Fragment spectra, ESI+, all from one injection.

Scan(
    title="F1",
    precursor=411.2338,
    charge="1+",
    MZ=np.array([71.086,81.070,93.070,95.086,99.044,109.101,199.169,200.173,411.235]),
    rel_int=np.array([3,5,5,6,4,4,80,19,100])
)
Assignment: Ion C20H36NaO7+, likely [M+Na]+ of C20H36O7; structure open. This scan alone may not settle the call. It comes off at 5.0 min.
Fragment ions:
71.086 C5H11+
81.070 C6H9+
93.070 C7H9+
95.086 C7H11+
99.044 C5H7O2+
109.101 C8H13+
199.169 C12H23O2+
411.235 C20H36NaO7+ (precursor)

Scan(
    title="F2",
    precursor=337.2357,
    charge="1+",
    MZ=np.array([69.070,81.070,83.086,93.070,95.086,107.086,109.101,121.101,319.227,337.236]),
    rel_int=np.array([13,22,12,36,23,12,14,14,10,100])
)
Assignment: A weak lead: FA 18:1;O2, C18H34O4, [M+Na]+. It comes off at 5.1 min.
Fragment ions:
69.070 C5H9+
81.070 C6H9+
83.086 C6H11+
93.070 C7H9+
95.086 C7H11+
107.086 C8H11+
109.101 C8H13+
337.236 C18H34NaO4+ (precursor)

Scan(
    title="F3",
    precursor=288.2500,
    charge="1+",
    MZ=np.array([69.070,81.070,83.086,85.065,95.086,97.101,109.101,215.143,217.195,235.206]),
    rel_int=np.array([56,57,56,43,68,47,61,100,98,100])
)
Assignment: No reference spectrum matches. No confident formula. Low-mass fragments fit 83.086 C6H11+, 81.070 C6H9+, 69.070 C5H9+. It comes off at 5.0 min.

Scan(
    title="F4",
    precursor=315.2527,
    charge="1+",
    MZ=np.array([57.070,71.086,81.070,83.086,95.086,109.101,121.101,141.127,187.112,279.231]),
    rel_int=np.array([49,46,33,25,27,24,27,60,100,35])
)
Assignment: Ion C18H35O4+, likely [M+H]+ of C18H34O4; structure open. It comes off at 5.1 min.
Fragment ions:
57.070 C4H9+
71.086 C5H11+
81.070 C6H9+
83.086 C6H11+
95.086 C7H11+
109.101 C8H13+
141.127 C9H17O+
279.231 C18H31O2+ (2 H2O lost)

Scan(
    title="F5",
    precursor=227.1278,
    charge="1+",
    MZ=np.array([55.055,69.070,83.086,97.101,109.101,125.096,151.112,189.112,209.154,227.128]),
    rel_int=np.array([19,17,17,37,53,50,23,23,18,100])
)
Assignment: Ion C12H19O4+, likely [M+H]+ of C12H18O4; structure open. It comes off at 5.0 min.
Fragment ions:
55.055 C4H7+
69.070 C5H9+
83.086 C6H11+
97.101 C7H13+
109.101 C8H13+
151.112 C10H15O+ (C2H4O3 lost)
189.112 C9H17O4+ (C3H2 lost)
227.128 C12H19O4+ (precursor)

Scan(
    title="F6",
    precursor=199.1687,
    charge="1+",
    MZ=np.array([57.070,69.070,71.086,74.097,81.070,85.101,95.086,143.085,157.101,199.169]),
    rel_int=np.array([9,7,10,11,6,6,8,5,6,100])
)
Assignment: Ion C12H23O2+, likely [M+H]+ of C12H22O2; structure open. It comes off at 5.1 min.
Fragment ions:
57.070 C4H9+
69.070 C5H9+
71.086 C5H11+
81.070 C6H9+
85.101 C6H13+
95.086 C7H11+
199.169 C12H23O2+ (precursor)

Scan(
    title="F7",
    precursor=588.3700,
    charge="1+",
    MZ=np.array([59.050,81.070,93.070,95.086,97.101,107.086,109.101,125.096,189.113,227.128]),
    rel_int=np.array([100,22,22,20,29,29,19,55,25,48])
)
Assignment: Ion C30H54NO10+, likely [M+NH4]+ of C30H50O10; structure open. It comes off at 5.0 min.
Fragment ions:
59.050 C3H7O+
81.070 C6H9+
93.070 C7H9+
95.086 C7H11+
97.101 C7H13+
107.086 C8H11+
109.101 C8H13+
189.113 C9H17O4+
227.128 C12H19O4+

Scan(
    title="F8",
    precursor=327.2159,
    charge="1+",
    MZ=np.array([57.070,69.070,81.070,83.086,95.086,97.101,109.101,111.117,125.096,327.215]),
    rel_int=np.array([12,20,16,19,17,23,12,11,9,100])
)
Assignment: Ion formula probably C16H32NaO5+. This scan alone may not settle the call. It comes off at 5.1 min.
Fragment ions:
57.070 C4H9+
69.070 C5H9+
81.070 C6H9+
83.086 C6H11+
95.086 C7H11+
97.101 C7H13+
109.101 C8H13+
111.117 C8H15+
327.215 C16H32NaO5+ (precursor)

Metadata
Species: Homo sapiens
MS platform: Q Exactive
Method: C18 positive ESI, Q Exactive
Material: vagina
Extract: ethanol-water (9:1)
Clinical group: healthy
Data set: Amerindians UrbanizationGradient
Accession: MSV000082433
